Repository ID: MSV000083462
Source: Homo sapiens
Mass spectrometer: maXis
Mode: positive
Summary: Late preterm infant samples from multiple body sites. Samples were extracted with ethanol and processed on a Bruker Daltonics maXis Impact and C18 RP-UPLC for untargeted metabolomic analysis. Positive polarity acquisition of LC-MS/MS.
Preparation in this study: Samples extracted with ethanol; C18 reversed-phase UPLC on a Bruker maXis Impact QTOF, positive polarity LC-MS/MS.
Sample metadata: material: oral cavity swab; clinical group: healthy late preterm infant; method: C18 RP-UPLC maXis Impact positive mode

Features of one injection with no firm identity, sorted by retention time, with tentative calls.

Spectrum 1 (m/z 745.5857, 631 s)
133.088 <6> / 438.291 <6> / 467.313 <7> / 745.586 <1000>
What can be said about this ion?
Composition C40H82NaO10+; not identified further. This ion alone may not settle the call.

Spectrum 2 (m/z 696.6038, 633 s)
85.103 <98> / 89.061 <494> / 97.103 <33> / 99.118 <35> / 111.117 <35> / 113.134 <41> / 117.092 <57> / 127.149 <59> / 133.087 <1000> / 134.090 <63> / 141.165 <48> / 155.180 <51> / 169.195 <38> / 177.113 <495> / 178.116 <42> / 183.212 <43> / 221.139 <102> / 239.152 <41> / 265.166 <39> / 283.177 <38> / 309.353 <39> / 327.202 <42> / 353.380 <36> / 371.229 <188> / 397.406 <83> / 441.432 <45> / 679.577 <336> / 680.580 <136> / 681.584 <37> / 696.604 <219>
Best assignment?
Ion C38H82NO9+, likely [M+NH4]+ of C38H78O9; structure open. Likely class: Organooxygen compounds. (p = 0.89).
Possible structures for C38H78O9 [M+NH4]+ (probability): CCCCCCCCCCCCCCCCCCCCCCOCCOCCOCCOCCOCCOCCOCCOCCO (in silico), p=17%; something else, p=83%
Annotated peaks: 85.103 C6H13+; 113.134 C8H17+; 117.092 C6H13O2+; 127.149 C9H19+; 141.165 C10H21+; 155.180 C11H23+; 183.212 C13H27+; 327.202 C14H31O8+; 371.229 C16H35O9+; 679.577 C38H79O9+; 696.604 C38H82NO9+ precursor

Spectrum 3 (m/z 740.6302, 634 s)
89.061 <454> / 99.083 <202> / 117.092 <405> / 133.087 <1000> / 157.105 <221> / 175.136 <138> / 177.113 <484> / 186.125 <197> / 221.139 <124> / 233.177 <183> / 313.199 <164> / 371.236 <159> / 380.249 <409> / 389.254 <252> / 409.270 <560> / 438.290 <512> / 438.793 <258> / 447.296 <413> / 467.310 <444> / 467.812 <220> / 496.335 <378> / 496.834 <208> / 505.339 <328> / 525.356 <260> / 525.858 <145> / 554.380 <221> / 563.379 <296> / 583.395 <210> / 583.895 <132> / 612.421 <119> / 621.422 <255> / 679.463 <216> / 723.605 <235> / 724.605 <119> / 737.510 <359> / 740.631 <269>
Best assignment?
Composition C40H86NO10+; not identified further. This scan alone may not settle the call. Some main peaks are unassigned, so the spectrum may be mixed.

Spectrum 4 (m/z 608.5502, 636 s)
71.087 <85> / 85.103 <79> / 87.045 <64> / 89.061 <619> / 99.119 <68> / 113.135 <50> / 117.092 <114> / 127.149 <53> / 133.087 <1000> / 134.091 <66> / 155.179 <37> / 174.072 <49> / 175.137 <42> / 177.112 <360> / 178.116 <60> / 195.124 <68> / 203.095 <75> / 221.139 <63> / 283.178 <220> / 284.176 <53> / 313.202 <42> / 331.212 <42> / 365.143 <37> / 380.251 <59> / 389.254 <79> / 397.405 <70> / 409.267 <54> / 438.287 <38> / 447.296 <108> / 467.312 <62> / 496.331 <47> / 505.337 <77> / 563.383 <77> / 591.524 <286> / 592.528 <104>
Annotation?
Best ion formula, uncertain: C34H74NO7+. (p = 0.56).
Possible structures for C34H70O7 [M+NH4]+ (probability): CCCCCCCCCCCCCCCCCCCCCCOCCOCCOCCOCCOCCOCCO (in silico), p=15%; something else, p=85%
Annotated peaks: 71.087 C5H11+; 87.045 C4H7O2+; 117.092 C6H13O2+; 127.149 C9H19+; 195.124 C8H19O5+; 591.524 C34H71O7+

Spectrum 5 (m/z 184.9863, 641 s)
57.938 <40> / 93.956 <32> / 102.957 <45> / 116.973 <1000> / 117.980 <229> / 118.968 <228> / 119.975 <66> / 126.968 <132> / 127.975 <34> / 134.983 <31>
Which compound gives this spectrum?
Likely inorganic or metal-containing ion. (p = 0.80)

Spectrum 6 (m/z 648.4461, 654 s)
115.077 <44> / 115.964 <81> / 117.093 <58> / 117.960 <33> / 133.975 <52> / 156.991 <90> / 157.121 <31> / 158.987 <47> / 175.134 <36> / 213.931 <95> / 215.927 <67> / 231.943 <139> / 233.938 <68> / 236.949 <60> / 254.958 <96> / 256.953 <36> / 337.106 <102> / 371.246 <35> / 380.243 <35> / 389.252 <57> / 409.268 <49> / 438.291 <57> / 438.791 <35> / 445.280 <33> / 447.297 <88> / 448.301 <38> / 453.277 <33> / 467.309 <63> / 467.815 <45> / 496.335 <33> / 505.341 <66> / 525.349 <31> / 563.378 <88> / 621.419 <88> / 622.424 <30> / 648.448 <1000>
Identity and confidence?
Small ions: 117.093 C6H13O2+, 115.077 C6H11O2+.

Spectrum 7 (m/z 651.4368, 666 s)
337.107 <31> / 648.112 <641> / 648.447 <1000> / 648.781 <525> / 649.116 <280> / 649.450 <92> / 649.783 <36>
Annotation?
Best ion formula, uncertain: C35H65NaO7P+. This ion alone may not settle the call. Some main peaks are unassigned, so the spectrum may be mixed.

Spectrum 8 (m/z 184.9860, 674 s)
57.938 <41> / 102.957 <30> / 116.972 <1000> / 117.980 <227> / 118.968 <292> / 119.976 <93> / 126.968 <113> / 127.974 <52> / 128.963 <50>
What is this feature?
Likely inorganic or metal-containing ion. (p = 0.80)

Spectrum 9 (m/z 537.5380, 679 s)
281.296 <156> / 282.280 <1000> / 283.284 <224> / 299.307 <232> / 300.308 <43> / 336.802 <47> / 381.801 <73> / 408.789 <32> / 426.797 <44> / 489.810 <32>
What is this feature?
[M+H]+ of C34H68N2O2; a weak lead is N-[2-(hexadecanoylamino)ethyl]hexadecanamide, CCCCCCCCCCCCCCCC(=O)NCCNC(=O)CCCCCCCCCCCCCCC or something close to it. Likely class: Fatty Acyls. (p = 0.66).
Possible structures for C34H68N2O2 [M+H]+ (probability): N-[2-(hexadecanoylamino)ethyl]hexadecanamide, CCCCCCCCCCCCCCCC(=O)NCCNC(=O)CCCCCCCCCCCCCCC, p=66%; something else, p=34%
Annotated peaks: 281.296 C18H37N2+; 282.280 C18H36NO+; 299.307 C18H39N2O+

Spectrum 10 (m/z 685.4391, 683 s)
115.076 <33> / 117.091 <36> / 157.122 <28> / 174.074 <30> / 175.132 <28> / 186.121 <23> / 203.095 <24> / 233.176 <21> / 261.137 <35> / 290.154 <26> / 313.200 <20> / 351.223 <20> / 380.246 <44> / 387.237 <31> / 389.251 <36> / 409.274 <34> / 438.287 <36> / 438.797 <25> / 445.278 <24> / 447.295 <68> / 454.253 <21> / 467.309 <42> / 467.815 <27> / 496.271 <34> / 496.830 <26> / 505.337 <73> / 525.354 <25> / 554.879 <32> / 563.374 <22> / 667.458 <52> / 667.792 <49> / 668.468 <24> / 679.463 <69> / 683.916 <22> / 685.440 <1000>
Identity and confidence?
Best ion formula, uncertain: C42H63NaO4P+. This ion alone may not settle the call.

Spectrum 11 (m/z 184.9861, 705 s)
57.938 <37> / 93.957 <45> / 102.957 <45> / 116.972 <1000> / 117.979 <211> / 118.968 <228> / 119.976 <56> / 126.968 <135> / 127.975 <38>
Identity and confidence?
Likely inorganic or metal-containing ion. (p = 0.80)

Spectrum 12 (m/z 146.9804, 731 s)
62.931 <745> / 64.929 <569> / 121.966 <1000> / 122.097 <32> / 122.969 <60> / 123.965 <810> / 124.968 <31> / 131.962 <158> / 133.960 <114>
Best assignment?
Likely inorganic or metal-containing ion. (p = 0.80)

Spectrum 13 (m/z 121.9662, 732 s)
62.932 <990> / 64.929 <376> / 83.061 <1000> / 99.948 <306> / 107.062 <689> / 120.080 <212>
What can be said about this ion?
Likely inorganic or metal-containing ion. This scan alone may not settle the call. (p = 0.76)

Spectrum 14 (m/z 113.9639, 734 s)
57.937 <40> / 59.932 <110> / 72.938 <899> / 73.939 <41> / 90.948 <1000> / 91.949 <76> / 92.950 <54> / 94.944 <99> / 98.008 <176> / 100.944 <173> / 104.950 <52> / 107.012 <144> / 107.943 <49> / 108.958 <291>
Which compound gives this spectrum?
Likely inorganic or metal-containing ion. (p = 0.80)

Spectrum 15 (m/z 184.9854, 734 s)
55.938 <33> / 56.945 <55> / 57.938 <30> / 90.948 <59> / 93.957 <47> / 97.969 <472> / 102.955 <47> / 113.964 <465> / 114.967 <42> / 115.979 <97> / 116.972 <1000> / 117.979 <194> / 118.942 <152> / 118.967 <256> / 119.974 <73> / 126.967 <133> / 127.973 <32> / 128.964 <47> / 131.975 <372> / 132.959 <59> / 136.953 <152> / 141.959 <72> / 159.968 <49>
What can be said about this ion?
Likely inorganic or metal-containing ion. (p = 0.80)

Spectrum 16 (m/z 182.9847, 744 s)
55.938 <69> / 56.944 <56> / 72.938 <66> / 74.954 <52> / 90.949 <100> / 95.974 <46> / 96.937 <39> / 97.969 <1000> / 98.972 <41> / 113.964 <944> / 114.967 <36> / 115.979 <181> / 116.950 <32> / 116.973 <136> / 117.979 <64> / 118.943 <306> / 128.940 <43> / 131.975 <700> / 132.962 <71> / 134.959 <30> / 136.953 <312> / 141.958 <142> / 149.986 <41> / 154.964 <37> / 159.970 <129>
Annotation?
Likely inorganic or metal-containing ion. (p = 0.80)

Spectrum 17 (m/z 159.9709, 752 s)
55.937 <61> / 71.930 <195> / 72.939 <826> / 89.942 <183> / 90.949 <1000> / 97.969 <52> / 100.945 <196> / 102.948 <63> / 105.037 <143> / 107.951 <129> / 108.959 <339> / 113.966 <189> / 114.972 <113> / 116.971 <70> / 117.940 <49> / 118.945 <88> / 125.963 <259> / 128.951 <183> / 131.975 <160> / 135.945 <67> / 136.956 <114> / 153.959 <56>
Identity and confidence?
Likely inorganic or metal-containing ion. (p = 0.80)
